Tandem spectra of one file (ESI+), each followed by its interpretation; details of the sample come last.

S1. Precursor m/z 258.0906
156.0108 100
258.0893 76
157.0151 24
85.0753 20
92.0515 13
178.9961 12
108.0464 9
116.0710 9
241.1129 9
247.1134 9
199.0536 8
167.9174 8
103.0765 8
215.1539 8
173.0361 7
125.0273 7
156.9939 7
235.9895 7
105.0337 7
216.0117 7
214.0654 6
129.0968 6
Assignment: Ion C10H16N3O3S+, likely [M+H]+ of C10H15N3O3S; structure open. Likely class: Benzene and substituted derivatives. Confidence 0.83. Elutes at 0.7 min.
Peak formulas, by exact mass: 258.0893: C10H16N3O3S+ (precursor); 214.0654: C8H12N3O2S+ loss of C2H4O; 199.0536: C8H11N2O2S+ loss of C2H5NO; 156.0108: C6H6NO2S+; 125.0273: C3H9O3S+; 116.0710: C5H10NO2+; 105.0337: C7H5O+; 103.0765: C5H11O2+; 85.0753: C4H9N2+

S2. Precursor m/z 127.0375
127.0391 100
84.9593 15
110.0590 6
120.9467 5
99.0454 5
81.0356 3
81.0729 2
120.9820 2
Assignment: Likely inorganic or metal-containing ion. A better scan would help confirm this. Confidence 0.74. Elutes at 0.7 min.

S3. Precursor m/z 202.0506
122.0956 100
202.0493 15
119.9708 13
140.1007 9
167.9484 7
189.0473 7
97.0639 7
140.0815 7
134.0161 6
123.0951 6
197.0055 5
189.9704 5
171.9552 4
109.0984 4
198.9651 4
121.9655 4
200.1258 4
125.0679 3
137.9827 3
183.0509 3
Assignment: The ion is C6H13NNaO3S+. A better scan would help confirm this. Some main peaks are unassigned, so the spectrum may be mixed. Elutes at 0.8 min.

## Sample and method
Organism or sample type: Homo sapiens
MS platform: impact
Preparation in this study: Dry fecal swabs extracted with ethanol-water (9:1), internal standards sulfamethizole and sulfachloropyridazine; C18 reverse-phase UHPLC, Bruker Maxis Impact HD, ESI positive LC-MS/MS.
This injection: material: feces; method: C18 reverse phase, ESI positive, Maxis Impact HD; extract: ethanol-water (9:1); clinical group: healthy; time: day 18
Study: Malawi Legume Study
